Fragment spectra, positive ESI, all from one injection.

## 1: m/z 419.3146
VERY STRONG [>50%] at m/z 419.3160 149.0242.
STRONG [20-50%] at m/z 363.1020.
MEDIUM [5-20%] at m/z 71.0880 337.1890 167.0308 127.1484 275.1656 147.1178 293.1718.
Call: Ion C26H43O4+, likely [M+H]+ of C26H42O4; structure open. Class: Benzene and substituted derivatives. (p = 0.74). Retention 269 s.
Candidates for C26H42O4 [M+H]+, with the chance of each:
  0.07 Diisononyl phthalate, CC(C)CCCCCCOC(=O)c1ccccc1C(=O)OCCCCCCC(C)C
  0.04 Di(2,6-dimethyl-4-heptyl) phthalate, CC(C)CC(CC(C)C)OC(=O)c1ccccc1C(=O)OC(CC(C)C)CC(C)C
  0.04 bis(4,5-dimethylheptyl) benzene-1,2-dicarboxylate, CCC(C)C(C)CCCOC(=O)c1ccccc1C(=O)OCCCC(C)C(C)CC
  0.03 bis(4,5,5-trimethylhexyl) benzene-1,2-dicarboxylate, CC(CCCOC(=O)c1ccccc1C(=O)OCCCC(C)C(C)(C)C)C(C)(C)C
  0.82 other
Annotated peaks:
  127.1484 C9H19+
  147.1178 C11H15+
  149.0242 C8H5O3+
  275.1656 C17H23O3+
  419.3160 C26H43O4+ precursor

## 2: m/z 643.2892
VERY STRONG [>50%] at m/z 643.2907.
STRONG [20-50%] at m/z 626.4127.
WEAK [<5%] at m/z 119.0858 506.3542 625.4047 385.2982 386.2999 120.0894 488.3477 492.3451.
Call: Tentative composition C33H50NaO7P2+. This ion alone may not settle the call. Retention 274 s.

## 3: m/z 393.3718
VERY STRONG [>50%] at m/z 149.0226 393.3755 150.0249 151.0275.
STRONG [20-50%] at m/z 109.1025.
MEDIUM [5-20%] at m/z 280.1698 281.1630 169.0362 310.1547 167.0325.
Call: Tentative composition C26H49O2+. This ion alone may not settle the call. Much of the strong signal is not assigned to this ion. Retention 272 s.

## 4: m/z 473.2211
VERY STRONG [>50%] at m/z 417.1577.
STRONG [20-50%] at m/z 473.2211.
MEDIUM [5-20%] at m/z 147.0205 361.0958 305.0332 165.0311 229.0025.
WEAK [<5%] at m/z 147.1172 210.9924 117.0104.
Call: Precursor loses C4H8 to 417.1577. Ranked ion formulas (unconfirmed): C23H39O6P2+ 0.26. Retention 270 s.

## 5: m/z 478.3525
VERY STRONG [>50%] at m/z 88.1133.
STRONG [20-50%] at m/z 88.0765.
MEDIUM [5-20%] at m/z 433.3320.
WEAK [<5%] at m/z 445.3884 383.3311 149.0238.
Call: Precursor loses CH3NO to 433.3320. Ranked ion formulas (unconfirmed): C28H48NO5+ 0.70. Top candidate: [M+H]+ of C28H47NO5. Under C28H48NO5+: fragments: 433.3320 C27H45O4+, 88.1133 C5H14N+, 88.0765 C4H10NO+. Retention 299 s.

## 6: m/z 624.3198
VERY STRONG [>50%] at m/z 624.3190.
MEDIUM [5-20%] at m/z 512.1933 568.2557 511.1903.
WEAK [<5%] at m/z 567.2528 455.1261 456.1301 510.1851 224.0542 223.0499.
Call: Precursor loses C4H8 to 568.2557. Ranked ion formulas (unconfirmed): C32H50NO9S+ 0.11. Retention 281 s.

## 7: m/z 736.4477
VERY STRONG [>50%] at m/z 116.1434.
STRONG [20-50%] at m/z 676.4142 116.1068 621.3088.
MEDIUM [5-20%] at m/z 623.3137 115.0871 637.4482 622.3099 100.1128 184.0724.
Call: By mass alone: 116.1434 C7H18N+, 115.0871 C5H11N2O+, 100.1128 C6H14N+. Retention 284 s.

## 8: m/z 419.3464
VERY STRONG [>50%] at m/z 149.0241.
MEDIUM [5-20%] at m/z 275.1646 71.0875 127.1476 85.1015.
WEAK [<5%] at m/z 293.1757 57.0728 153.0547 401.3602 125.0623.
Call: By mass alone: 127.1476 C9H19+, 85.1015 C6H13+. Retention 295 s.

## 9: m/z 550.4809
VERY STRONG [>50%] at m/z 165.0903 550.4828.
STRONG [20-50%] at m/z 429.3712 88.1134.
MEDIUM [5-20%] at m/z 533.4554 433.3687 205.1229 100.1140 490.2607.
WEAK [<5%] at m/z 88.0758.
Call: Tentative composition C34H64NO4+. (p = 0.64). Retention 291 s.
Candidates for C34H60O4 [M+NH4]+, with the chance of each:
  0.23 3-(4-Hydroxy-3-methoxyphenyl)propyl tetracosanoate, CCCCCCCCCCCCCCCCCCCCCCCC(=O)OCCCc1ccc(O)c(OC)c1
  0.77 other
Annotated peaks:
  165.0903 C10H13O2+
  205.1229 C13H17O2+
  433.3687 C28H49O3+
  533.4554 C34H61O4+
  550.4828 C34H64NO4+ precursor

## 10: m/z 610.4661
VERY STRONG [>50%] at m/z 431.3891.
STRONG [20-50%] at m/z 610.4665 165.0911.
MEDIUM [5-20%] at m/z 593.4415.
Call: [M+NH4]+ of C35H60O7; a weak lead is Cc1c(C)c2c(c(C)c1OC1OC(CO)C(O)C(O)C1O)CCC(C)(CCCC(C)CCCC(C)CCCC(C)C)O2 or something close to it. Class: Prenol lipids. (p = 0.68). Retention 296 s.
Candidates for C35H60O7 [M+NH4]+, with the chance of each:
  0.68 Cc1c(C)c2c(c(C)c1OC1OC(CO)C(O)C(O)C1O)CCC(C)(CCCC(C)CCCC(C)CCCC(C)C)O2
  0.05 Cc1c(C)c2c(c(C)c1OC1OC(C(O)CO)C(O)C1O)CCC(C)(CCCC(C)CCCC(C)CCCC(C)C)O2
  0.27 other
Annotated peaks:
  165.0911 C10H13O2+
  431.3891 C29H51O2+
  593.4415 C35H61O7+
  610.4665 C35H64NO7+ precursor

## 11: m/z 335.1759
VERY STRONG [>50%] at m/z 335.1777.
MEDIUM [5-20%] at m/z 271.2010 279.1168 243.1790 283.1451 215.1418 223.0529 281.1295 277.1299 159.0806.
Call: Tentative composition C19H28O3P+. Possibly formed in the source. Retention 274 s.

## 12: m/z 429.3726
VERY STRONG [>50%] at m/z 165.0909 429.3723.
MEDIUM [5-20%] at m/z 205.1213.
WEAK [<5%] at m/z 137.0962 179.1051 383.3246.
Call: Ion C29H49O2+, likely [M+H]+ of C29H48O2; structure open. Class: Prenol lipids. (p = 0.83). Retention 293 s.
Candidates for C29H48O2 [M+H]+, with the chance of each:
  0.19 Cc1c(C)c2c(c(C)c1O)CCC(C)(C=CCC(C)CCCC(C)CCCC(C)C)O2
  0.05 Cc1c(C)c2c(c(C)c1O)CCC(C)(CCCC(C)CCCC(C)CCC1CC1C)O2
  0.04 C=C(C)C(CCC(C)CCCC(C)C)CCC1(C)CCc2c(C)c(O)c(C)c(C)c2O1
  0.03 CCCCCCCCCCCCCC=CCC1(C)CCc2c(C)c(O)c(C)c(C)c2O1
  0.69 other
Annotated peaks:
  137.0962 C9H13O+
  165.0909 C10H13O2+
  205.1213 C13H17O2+
  429.3723 C29H49O2+ precursor

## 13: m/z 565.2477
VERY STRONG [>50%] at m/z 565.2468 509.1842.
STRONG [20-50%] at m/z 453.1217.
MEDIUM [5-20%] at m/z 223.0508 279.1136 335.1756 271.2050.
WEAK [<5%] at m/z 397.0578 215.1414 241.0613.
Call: Tentative composition C29H43O7P2+. (p = 0.58). Retention 280 s.
Annotated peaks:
  271.2050 C19H27O+
  397.0578 C17H19O7P2+
  453.1217 C21H27O7P2+
  509.1842 C25H35O7P2+
  565.2468 C29H43O7P2+ precursor

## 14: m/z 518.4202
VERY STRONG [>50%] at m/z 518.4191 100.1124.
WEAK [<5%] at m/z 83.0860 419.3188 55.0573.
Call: Ranked ion formulas (unconfirmed): C32H56NO4+ 0.71; C29H60NO4S+ 0.13. Under C32H56NO4+: peaks explained: 100.1124 C6H14N+, 83.0860 C6H11+. Retention 291 s.

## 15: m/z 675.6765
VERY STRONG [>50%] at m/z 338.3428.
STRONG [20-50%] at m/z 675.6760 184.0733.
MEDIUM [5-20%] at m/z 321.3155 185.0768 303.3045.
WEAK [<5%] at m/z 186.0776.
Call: Likely the lipid FA 22:1 amide (C22H43NO, [2M+H]+). This ion alone may not settle the call. (p = 0.72). Retention 269 s.
Annotated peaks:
  303.3045 C22H39+
  321.3155 C22H41O+
  338.3428 C22H44NO+
  675.6760 C44H87N2O2+ precursor

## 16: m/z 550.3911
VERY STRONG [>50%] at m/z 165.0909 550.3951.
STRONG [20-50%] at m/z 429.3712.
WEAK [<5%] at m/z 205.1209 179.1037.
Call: Tentative composition C32H56NO4S+. (p = 0.58). Retention 268 s.
Annotated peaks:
  165.0909 C10H13O2+
  205.1209 C13H17O2+
  429.3712 C29H49O2+
  550.3951 C32H56NO4S+ precursor

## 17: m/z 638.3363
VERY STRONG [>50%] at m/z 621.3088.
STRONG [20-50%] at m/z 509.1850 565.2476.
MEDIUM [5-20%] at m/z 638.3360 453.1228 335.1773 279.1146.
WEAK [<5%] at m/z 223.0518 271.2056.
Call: Tentative composition C33H54NO7P2+. (p = 0.59). Retention 286 s.
Candidates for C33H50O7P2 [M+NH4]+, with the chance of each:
  0.39 CC(C)(C)c1ccc(OP2OCC3(CO2)COP(=O)(Oc2ccc(C(C)(C)C)cc2C(C)(C)C)OC3)c(C(C)(C)C)c1
  0.61 other
Annotated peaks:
  223.0518 C11H12O3P+
  271.2056 C19H27O+
  279.1146 C15H20O3P+
  453.1228 C21H27O7P2+
  509.1850 C25H35O7P2+
  565.2476 C29H43O7P2+
  621.3088 C33H51O7P2+
  638.3360 C33H54NO7P2+ precursor

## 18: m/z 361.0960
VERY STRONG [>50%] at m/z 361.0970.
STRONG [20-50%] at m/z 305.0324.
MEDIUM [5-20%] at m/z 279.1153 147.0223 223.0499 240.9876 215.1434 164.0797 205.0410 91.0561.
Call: Tentative composition C15H23O6P2+. Possibly formed in the source. (p = 0.55). Retention 275 s.
Annotated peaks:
  223.0499 C4H17O6P2+
  279.1153 C15H20O3P+
  305.0324 C11H15O6P2+
  361.0970 C15H23O6P2+ precursor

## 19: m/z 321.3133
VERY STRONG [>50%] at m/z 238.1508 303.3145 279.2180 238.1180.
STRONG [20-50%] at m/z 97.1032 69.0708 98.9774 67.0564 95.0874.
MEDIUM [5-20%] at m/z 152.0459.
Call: By mass alone: 69.0708 C5H9+. Retention 269 s.

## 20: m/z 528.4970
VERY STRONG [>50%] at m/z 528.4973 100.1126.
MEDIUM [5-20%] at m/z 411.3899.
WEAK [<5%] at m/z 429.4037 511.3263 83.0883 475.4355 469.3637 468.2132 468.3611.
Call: By mass alone: 100.1126 C6H14N+. Ranked ion formulas (unconfirmed): C32H66NO4+ 0.24. Retention 273 s.

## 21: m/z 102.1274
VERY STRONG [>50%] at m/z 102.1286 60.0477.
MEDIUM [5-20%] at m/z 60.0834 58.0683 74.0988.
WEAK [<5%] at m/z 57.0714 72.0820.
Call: Tentative composition C6H16N+. Retention 295 s.

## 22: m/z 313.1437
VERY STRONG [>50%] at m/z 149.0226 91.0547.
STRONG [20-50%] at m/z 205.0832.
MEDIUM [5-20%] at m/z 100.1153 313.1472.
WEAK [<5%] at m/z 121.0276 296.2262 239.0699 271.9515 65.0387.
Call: Likely Benzyl butyl phthalate, CCCCOC(=O)c1ccccc1C(=O)OCc1ccccc1 or a close isomer (C19H20O4, [M+H]+). Class: Benzene and substituted derivatives. (p = 0.81). Retention 298 s.
Candidates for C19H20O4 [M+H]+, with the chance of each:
  0.45 Benzyl butyl phthalate, CCCCOC(=O)c1ccccc1C(=O)OCc1ccccc1
  0.55 other
Annotated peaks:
  91.0547 C7H7+
  121.0276 C7H5O2+
  149.0226 C8H5O3+
  313.1472 C19H21O4+ precursor

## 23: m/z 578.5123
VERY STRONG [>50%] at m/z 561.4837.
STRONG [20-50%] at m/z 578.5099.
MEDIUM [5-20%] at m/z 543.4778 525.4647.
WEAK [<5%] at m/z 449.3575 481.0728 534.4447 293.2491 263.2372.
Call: Ion C36H68NO4+, likely [M+NH4]+ of C36H64O4; structure open. Class: Fatty Acyls. (p = 0.85). Retention 271 s.
Candidates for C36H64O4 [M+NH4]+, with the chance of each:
  0.30 CCCCCCC1C=CC(CCCCCCCC(=O)O)C(C=CCCCCCCCC(=O)O)C1CCCCCC
  0.13 CCCCCC=CCC1C(CCCCCC)C=CC(CCCCCCCC(=O)O)C1CCCCCCCC(=O)O
  0.09 CCCCCC1C=CC(CCCCCCCCC(=O)O)C(C=CCCCCCCCCC(=O)O)C1CCCCC
  0.48 other
Annotated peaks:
  525.4647 C36H61O2+
  543.4778 C36H63O3+
  561.4837 C36H65O4+
  578.5099 C36H68NO4+ precursor

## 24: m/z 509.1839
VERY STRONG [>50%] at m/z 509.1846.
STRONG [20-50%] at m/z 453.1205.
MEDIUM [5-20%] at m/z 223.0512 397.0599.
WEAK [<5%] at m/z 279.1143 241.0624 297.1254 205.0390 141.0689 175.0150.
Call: Likely metal adduct ion. (p = 0.66). Retention 280 s.

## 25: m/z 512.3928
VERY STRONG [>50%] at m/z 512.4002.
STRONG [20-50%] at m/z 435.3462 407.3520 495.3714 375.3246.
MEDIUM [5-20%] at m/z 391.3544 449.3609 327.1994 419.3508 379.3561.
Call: Ranked ion formulas (unconfirmed): C29H54NO6+ 0.68. Under C29H54NO6+: peaks explained: 495.3714 C29H51O6+, 449.3609 C28H49O4+, 435.3462 C27H47O4+, 419.3508 C27H47O3+, 407.3520 C26H47O3+, 391.3544 C26H47O2+, 379.3561 C25H47O2+, 375.3246 C25H43O2+. Retention 290 s.

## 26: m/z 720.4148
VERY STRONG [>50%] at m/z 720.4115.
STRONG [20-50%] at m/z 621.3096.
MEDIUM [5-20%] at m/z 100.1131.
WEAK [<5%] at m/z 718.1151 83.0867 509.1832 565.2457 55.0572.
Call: By mass alone: 100.1131 C6H14N+, 83.0867 C6H11+. Ranked ion formulas (unconfirmed): C35H62NO14+ 0.16. Retention 276 s.

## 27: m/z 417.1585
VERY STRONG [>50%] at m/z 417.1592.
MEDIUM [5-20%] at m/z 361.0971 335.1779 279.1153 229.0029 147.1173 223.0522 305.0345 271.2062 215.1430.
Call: Tentatively CC(C)(C)c1ccc(OP2OCC3(COP(O)OC3)CO2)c(C(C)(C)C)c1 (C19H30O6P2, [M+H]+). (p = 0.53). Retention 272 s.
Candidates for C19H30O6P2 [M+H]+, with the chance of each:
  0.53 CC(C)(C)c1ccc(OP2OCC3(COP(O)OC3)CO2)c(C(C)(C)C)c1
  0.47 other
Annotated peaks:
  147.1173 C11H15+
  215.1430 C15H19O+
  223.0522 C11H12O3P+
  229.0029 C5H11O6P2+
  279.1153 C15H20O3P+
  305.0345 C11H15O6P2+
  335.1779 C19H28O3P+
  361.0971 C15H23O6P2+
  417.1592 C19H31O6P2+ precursor

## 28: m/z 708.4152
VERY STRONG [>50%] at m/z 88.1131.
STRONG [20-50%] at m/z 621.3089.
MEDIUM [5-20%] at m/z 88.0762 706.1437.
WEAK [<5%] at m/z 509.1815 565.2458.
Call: By mass alone: 88.1131 C5H14N+, 88.0762 C4H10NO+. Retention 284 s.

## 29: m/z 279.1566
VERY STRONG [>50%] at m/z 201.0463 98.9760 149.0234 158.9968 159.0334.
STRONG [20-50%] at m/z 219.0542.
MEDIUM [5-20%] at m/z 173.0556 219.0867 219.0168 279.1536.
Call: Likely calcium adduct ion: CaC10H27N2O4+. (p = 0.73). Retention 295 s.

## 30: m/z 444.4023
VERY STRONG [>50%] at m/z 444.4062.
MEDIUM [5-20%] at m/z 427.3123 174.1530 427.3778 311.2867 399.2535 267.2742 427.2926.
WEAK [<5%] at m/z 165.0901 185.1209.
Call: Tentative composition C26H54NO4+. A better scan would help confirm this. Retention 268 s.

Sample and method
Source: Homo sapiens
This injection: method: reversed-phase LC-MS, positive mode, QTOF; clinical group: scleroderma, high risk, borderline pulmonary pressures; treatment: peak exercise; material: plasma
Dataset: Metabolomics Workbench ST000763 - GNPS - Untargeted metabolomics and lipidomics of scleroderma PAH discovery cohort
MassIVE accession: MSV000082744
